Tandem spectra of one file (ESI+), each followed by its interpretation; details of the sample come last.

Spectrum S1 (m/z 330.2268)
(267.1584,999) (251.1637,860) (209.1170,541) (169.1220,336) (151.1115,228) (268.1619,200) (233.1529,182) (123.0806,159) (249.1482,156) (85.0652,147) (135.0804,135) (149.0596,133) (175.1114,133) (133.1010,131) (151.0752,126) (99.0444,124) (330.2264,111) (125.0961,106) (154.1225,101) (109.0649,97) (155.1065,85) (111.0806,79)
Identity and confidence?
C17H32NO5+; most likely C17H28O5 as [M+NH4]+. No structure assigned. RT 3.0 min.
Annotated peaks: 85.0652 = C5H9O+; 99.0444 = C5H7O2+; 109.0649 = C7H9O+; 111.0806 = C7H11O+; 123.0806 = C8H11O+; 125.0961 = C8H13O+; 133.1010 = C10H13+; 135.0804 = C9H11O+; 149.0596 = C9H9O2+; 151.0752 = C9H11O2+; 151.1115 = C10H15O+; 154.1225 = C9H16NO+; 155.1065 = C9H15O2+; 169.1220 = C10H17O2+; 175.1114 = C12H15O+; 249.1482 = C15H21O3+ (loss of C2H11NO2); 251.1637 = C15H23O3+ (loss of C2H9NO2); 330.2264 = precursor
Ranked candidates for C17H28O5 [M+NH4]+: Arteether, CCOC1OC2OC3(C)CCC4C(C)CCC(C1C)C24OO3 (0.23); other (0.77)

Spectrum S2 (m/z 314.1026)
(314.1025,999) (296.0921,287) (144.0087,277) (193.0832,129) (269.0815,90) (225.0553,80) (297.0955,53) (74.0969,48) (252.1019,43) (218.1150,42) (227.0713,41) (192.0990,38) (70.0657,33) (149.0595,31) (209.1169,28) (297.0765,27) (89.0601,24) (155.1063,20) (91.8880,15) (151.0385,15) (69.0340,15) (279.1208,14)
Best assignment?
C12H21NNaO5S+; most likely C12H21NO5S as [M+Na]+. No structure assigned. Class: Carboxylic acids and derivatives. RT 2.8 min.
Annotated peaks: 69.0340 = C4H5O+; 70.0657 = C4H8N+; 74.0969 = C4H12N+; 89.0601 = C4H9O2+; 149.0595 = C9H9O2+; 151.0385 = C8H7O3+; 155.1063 = C9H15O2+; 192.0990 = C9H15NNaO2+; 193.0832 = C9H14NaO3+; 209.1169 = C12H17O3+; 218.1150 = C11H17NNaO2+ (loss of CH4O3S); 225.0553 = C9H14NaO3S+ (loss of C3H7NO2); 227.0713 = C9H16NaO3S+ (loss of C3H5NO2); 269.0815 = C11H18NaO4S+ (loss of CH3NO); 297.0765 = C12H18NaO5S+ (loss of NH3); 314.1025 = precursor

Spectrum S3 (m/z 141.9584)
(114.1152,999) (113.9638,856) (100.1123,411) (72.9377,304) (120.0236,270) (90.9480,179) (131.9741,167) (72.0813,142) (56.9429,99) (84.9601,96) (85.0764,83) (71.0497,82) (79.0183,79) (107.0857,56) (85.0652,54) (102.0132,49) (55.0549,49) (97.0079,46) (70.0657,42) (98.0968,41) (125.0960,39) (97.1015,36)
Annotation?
Reads as inorganic or metal-containing ion. RT 2.8 min.

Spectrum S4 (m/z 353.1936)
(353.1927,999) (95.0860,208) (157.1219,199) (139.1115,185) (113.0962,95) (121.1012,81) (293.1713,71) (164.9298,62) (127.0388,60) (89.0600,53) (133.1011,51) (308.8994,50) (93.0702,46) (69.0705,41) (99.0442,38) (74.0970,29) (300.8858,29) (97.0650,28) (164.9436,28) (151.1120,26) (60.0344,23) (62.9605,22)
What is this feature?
Tentative composition C17H30NaO6+. RT 2.9 min.
Annotated peaks: 69.0705 = C5H9+; 89.0600 = C4H9O2+; 93.0702 = C7H9+; 95.0860 = C7H11+; 97.0650 = C6H9O+; 99.0442 = C5H7O2+; 113.0962 = C7H13O+; 121.1012 = C9H13+; 127.0388 = C6H7O3+; 133.1011 = C10H13+; 139.1115 = C9H15O+; 151.1120 = C10H15O+; 157.1219 = C9H17O2+; 353.1927 = precursor

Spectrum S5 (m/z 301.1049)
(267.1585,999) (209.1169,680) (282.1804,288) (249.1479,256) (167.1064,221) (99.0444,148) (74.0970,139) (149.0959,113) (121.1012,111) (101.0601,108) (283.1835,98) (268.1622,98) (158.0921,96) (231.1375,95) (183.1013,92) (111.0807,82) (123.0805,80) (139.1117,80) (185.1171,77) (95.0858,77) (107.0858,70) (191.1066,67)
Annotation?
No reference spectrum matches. No confident formula. Low-mass fragments fit 149.0959 C10H13O+, 139.1117 C9H15O+, 123.0805 C8H11O+, 121.1012 C9H13+, 111.0807 C7H11O+, 107.0858 C8H11+, 101.0601 C5H9O2+, 99.0444 C5H7O2+, 95.0858 C7H11+, 74.0970 C4H12N+. RT 2.9 min.

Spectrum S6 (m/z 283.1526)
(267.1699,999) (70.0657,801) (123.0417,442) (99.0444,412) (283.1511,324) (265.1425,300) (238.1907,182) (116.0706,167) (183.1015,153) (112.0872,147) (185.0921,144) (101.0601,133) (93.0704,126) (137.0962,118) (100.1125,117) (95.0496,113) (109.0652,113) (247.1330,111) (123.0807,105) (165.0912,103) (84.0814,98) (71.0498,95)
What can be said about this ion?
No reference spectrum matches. No confident formula. Losses from the precursor: H2O to 265.1425, 2 H2O to 247.1330, C6H10O4 to 137.0962. Low-mass fragments fit 165.0912 C10H13O2+, 137.0962 C9H13O+, 123.0807 C8H11O+, 116.0706 C5H10NO2+, 112.0872 C5H10N3+, 109.0652 C7H9O+, 101.0601 C5H9O2+, 100.1125 C6H14N+, 99.0444 C5H7O2+, 95.0496 C6H7O+, 93.0704 C7H9+, 84.0814 C5H10N+. RT 2.8 min.

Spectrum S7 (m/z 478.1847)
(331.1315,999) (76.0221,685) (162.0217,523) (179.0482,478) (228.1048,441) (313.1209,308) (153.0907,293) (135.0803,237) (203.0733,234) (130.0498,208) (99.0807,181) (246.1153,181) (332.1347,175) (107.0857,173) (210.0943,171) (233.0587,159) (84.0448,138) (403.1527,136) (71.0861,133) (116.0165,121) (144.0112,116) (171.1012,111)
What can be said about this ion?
C19H32N3O9S+; most likely C19H31N3O9S as [M+H]+. No structure assigned. Class: Carboxylic acids and derivatives. RT 2.9 min.
Annotated peaks: 71.0861 = C5H11+; 76.0221 = C2H6NS+; 84.0448 = C4H6NO+; 99.0807 = C6H11O+; 107.0857 = C8H11+; 116.0165 = C4H6NOS+; 130.0498 = C5H8NO3+; 135.0803 = C9H11O+; 144.0112 = C5H6NO2S+; 153.0907 = C9H13O2+; 162.0217 = C5H8NO3S+; 171.1012 = C9H15O3+; 179.0482 = C5H11N2O3S+; 210.0943 = C11H16NOS+; 228.1048 = C11H18NO2S+
Ranked candidates for C19H31N3O9S [M+H]+: CCCCCC(=O)C(CC(=O)O)SCC(NC(=O)CCC(N)C(=O)O)C(=O)NCC(=O)O (in silico) (0.05); NC(CCC(=O)NC(CSC1CC(=O)OC1CCCCCO)C(=O)NCC(=O)O)C(=O)O (in silico) (0.04); CCCCCC(=O)CC(SCC(NC(=O)CCC(N)C(=O)O)C(=O)NCC(=O)O)C(=O)O (in silico) (0.03); other (0.88)

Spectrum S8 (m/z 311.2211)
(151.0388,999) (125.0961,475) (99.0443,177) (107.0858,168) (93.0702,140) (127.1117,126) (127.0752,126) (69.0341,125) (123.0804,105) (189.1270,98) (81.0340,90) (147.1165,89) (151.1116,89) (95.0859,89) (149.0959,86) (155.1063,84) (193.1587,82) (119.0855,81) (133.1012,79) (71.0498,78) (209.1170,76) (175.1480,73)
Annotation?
C18H31O4+; most likely C18H30O4 as [M+H]+. No structure assigned. RT 2.8 min.
Annotated peaks: 69.0341 = C4H5O+; 71.0498 = C4H7O+; 81.0340 = C5H5O+; 93.0702 = C7H9+; 95.0859 = C7H11+; 99.0443 = C5H7O2+; 107.0858 = C8H11+; 119.0855 = C9H11+; 123.0804 = C8H11O+; 125.0961 = C8H13O+; 127.0752 = C7H11O2+; 127.1117 = C8H15O+; 133.1012 = C10H13+; 147.1165 = C11H15+; 149.0959 = C10H13O+; 151.0388 = C8H7O3+; 151.1116 = C10H15O+; 155.1063 = C9H15O2+; 175.1480 = C13H19+; 193.1587 = C13H21O+; 209.1170 = C12H17O3+

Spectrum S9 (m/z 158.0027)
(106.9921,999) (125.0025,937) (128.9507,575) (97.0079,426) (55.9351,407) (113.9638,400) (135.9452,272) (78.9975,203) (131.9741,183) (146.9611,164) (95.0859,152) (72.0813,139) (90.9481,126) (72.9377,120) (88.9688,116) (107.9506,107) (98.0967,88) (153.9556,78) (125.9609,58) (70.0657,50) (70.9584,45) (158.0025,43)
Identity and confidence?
Probably not a sample metabolite as such: iron adduct ion, FeC5H10O2+. A better scan would help confirm this. RT 3.0 min.

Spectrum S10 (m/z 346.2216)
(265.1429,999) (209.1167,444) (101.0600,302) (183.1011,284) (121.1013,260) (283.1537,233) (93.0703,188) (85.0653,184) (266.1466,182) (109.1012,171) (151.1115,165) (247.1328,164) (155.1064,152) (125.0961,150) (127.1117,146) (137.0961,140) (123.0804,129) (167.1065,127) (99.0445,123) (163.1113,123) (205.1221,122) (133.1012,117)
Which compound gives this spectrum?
C17H32NO6+; most likely C17H28O6 as [M+NH4]+. No structure assigned. RT 2.8 min.
Annotated peaks: 85.0653 = C5H9O+; 93.0703 = C7H9+; 99.0445 = C5H7O2+; 101.0600 = C5H9O2+; 109.1012 = C8H13+; 121.1013 = C9H13+; 123.0804 = C8H11O+; 125.0961 = C8H13O+; 127.1117 = C8H15O+; 133.1012 = C10H13+; 137.0961 = C9H13O+; 151.1115 = C10H15O+; 155.1064 = C9H15O2+; 163.1113 = C11H15O+; 167.1065 = C10H15O2+; 183.1011 = C10H15O3+; 247.1328 = C15H19O3+ (loss of C2H13NO3); 265.1429 = C15H21O4+ (loss of C2H11NO2); 283.1537 = C15H23O5+ (loss of C2H9NO)

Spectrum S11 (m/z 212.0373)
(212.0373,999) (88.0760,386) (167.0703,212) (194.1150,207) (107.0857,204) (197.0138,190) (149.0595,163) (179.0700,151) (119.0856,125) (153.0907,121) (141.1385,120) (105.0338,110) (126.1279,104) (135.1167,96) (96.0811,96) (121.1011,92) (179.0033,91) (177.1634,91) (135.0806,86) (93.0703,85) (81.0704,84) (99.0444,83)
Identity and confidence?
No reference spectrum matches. No confident formula. Low-mass fragments fit 99.0444 C5H7O2+, 93.0703 C7H9+, 81.0704 C6H9+. RT 3.0 min.

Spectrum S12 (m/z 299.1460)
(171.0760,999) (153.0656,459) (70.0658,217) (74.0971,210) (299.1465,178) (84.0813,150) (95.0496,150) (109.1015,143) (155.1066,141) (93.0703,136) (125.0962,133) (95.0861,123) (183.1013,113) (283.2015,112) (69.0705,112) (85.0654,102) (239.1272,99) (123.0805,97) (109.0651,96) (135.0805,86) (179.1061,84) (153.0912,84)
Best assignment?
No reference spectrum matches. No confident formula. Low-mass fragments fit 155.1066 C9H15O2+, 153.0656 C7H9N2O2+, 135.0805 C9H11O+, 125.0962 C8H13O+, 123.0805 C8H11O+, 109.1015 C8H13+, 109.0651 C7H9O+, 95.0861 C7H11+, 95.0496 C6H7O+, 93.0703 C7H9+, 85.0654 C5H9O+, 84.0813 C5H10N+. RT 2.8 min.

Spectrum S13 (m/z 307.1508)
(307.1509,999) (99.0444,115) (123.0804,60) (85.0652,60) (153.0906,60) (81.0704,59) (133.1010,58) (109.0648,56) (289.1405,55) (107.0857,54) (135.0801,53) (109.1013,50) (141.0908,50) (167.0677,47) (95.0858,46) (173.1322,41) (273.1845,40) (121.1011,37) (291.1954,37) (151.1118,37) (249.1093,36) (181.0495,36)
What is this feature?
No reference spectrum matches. No confident formula. Losses from the precursor: H2O to 289.1405. Low-mass fragments fit 151.1118 C10H15O+, 141.0908 C8H13O2+, 133.1010 C10H13+, 123.0804 C8H11O+, 121.1011 C9H13+, 109.1013 C8H13+, 109.0648 C7H9O+, 107.0857 C8H11+, 99.0444 C5H7O2+, 95.0858 C7H11+, 85.0652 C5H9O+, 81.0704 C6H9+. RT 2.8 min.

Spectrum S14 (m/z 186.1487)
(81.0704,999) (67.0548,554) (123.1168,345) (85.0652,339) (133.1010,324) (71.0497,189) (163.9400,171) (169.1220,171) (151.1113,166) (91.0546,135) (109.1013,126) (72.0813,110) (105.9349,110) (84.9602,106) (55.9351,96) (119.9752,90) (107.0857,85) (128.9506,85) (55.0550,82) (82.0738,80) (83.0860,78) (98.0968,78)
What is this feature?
C10H20NO2+; most likely C10H16O2 as [M+NH4]+. No structure assigned. RT 3.0 min.
Annotated peaks: 55.0550 = C4H7+; 67.0548 = C5H7+; 71.0497 = C4H7O+; 81.0704 = C6H9+; 83.0860 = C6H11+; 85.0652 = C5H9O+; 91.0546 = C7H7+ (loss of C3H13NO2); 107.0857 = C8H11+ (loss of C2H9NO2); 109.1013 = C8H13+ (loss of C2H7NO2); 123.1168 = C9H15+ (loss of CH5NO2); 133.1010 = C10H13+ (loss of 2 H2O + NH3); 151.1113 = C10H15O+ (loss of H2O + NH3); 169.1220 = C10H17O2+ (loss of NH3)

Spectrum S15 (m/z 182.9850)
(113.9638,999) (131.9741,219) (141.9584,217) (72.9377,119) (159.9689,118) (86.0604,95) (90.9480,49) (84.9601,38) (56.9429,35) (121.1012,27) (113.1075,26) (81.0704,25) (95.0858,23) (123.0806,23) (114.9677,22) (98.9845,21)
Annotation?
Reads as inorganic or metal-containing ion. RT 3.0 min.

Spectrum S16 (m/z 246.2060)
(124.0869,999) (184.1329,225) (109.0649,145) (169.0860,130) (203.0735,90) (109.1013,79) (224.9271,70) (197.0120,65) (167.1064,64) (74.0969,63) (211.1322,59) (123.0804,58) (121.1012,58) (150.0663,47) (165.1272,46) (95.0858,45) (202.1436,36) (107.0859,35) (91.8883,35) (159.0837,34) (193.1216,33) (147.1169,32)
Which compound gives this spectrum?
Tentative composition C13H28NO3+. A better scan would help confirm this. RT 2.9 min.

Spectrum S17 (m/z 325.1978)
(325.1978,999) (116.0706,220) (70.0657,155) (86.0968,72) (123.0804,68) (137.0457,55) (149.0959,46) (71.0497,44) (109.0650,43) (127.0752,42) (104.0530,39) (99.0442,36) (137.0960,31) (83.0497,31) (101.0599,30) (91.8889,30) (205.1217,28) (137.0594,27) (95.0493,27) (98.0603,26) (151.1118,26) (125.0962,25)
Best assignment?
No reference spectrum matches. Tentative formulas, best first: C14H25N6O3+ (score 0.33, explains 92%). Low-mass fragments fit 137.0457 C5H5N4O+, 127.0752 C7H11O2+, 125.0962 C8H13O+, 123.0804 C8H11O+, 116.0706 C5H10NO2+, 109.0650 C7H9O+, 101.0599 C5H9O2+, 99.0442 C5H7O2+, 98.0603 C5H8NO+, 95.0493 C6H7O+, 86.0968 C5H12N+, 83.0497 C5H7O+, 71.0497 C4H7O+, 70.0657 C4H8N+. RT 2.8 min.

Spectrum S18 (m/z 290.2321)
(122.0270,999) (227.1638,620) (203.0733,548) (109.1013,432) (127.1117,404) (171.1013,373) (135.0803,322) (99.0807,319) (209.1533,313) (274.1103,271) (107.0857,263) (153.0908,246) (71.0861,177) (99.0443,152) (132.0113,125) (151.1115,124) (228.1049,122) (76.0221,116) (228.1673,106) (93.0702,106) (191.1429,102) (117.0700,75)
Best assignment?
C15H32NO4+; most likely C15H28O4 as [M+NH4]+. No structure assigned. RT 2.8 min.
Annotated peaks: 71.0861 = C5H11+; 93.0702 = C7H9+; 99.0443 = C5H7O2+; 99.0807 = C6H11O+; 107.0857 = C8H11+; 109.1013 = C8H13+; 117.0700 = C9H9+; 127.1117 = C8H15O+; 135.0803 = C9H11O+; 151.1115 = C10H15O+; 153.0908 = C9H13O2+; 191.1429 = C13H19O+ (loss of C2H13NO3); 209.1533 = C13H21O2+ (loss of C2H11NO2); 227.1638 = C13H23O3+ (loss of C2H9NO)

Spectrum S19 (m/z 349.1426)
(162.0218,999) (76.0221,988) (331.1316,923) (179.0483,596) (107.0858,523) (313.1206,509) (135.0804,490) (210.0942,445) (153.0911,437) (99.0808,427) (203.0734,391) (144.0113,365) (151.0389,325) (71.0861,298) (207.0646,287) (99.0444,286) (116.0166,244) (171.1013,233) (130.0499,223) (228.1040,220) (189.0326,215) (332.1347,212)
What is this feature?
C14H25N2O6S+; most likely C14H24N2O6S as [M+H]+. No structure assigned. Class: Carboxylic acids and derivatives. RT 2.8 min.
Annotated peaks: 71.0861 = C5H11+; 76.0221 = C2H6NS+; 99.0444 = C5H7O2+; 99.0808 = C6H11O+; 107.0858 = C8H11+; 116.0166 = C4H6NOS+; 130.0499 = C5H8NO3+; 135.0804 = C9H11O+; 144.0113 = C5H6NO2S+; 151.0389 = C8H7O3+; 153.0911 = C9H13O2+; 162.0218 = C5H8NO3S+; 171.1013 = C9H15O3+; 179.0483 = C5H11N2O3S+; 189.0326 = C6H9N2O3S+; 203.0734 = C9H15O3S+; 207.0646 = C11H11O4+; 210.0942 = C11H16NOS+
Ranked candidates for C14H24N2O6S [M+H]+: CCCCCC(=O)C(CC(=O)O)SCC(N)C(=O)NCC(=O)O (in silico) (0.10); other (0.90)

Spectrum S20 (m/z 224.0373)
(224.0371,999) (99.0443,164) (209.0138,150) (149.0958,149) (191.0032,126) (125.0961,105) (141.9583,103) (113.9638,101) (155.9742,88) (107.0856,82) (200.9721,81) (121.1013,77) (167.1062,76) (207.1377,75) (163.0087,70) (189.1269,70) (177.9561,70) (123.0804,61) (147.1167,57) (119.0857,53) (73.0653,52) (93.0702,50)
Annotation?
The ion is C10H10NO3S+. A better scan would help confirm this. RT 2.7 min.

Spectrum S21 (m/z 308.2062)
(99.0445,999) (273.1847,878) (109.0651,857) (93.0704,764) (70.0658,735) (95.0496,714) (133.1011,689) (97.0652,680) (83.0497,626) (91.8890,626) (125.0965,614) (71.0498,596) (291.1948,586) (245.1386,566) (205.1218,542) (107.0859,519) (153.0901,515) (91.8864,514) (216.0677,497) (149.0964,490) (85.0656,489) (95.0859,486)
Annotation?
Tentative composition C14H30NO6+. RT 2.9 min.
Annotated peaks: 70.0658 = C4H8N+; 71.0498 = C4H7O+; 83.0497 = C5H7O+; 85.0656 = C5H9O+; 93.0704 = C7H9+; 95.0496 = C6H7O+; 95.0859 = C7H11+; 97.0652 = C6H9O+; 99.0445 = C5H7O2+; 107.0859 = C8H11+; 109.0651 = C7H9O+; 125.0965 = C8H13O+; 133.1011 = C10H13+; 149.0964 = C10H13O+; 205.1218 = C13H17O2+; 245.1386 = C12H21O5+ (loss of C2H9NO)

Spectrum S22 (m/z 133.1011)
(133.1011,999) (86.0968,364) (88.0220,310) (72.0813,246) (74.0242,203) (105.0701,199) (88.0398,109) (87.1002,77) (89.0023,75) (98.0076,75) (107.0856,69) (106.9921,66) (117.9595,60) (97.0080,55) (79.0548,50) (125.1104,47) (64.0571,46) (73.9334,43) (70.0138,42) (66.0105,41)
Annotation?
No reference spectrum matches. No confident formula. Losses from the precursor: C2H4 to 105.0701. Low-mass fragments fit 107.0856 C8H11+, 105.0701 C8H9+, 79.0548 C6H7+. RT 2.9 min.

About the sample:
Source: Homo sapiens
MS platform: Q Exactive
Study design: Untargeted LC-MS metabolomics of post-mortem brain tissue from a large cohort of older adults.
Run details: material: brain tissue
Data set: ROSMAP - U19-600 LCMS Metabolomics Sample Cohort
Tags: brain
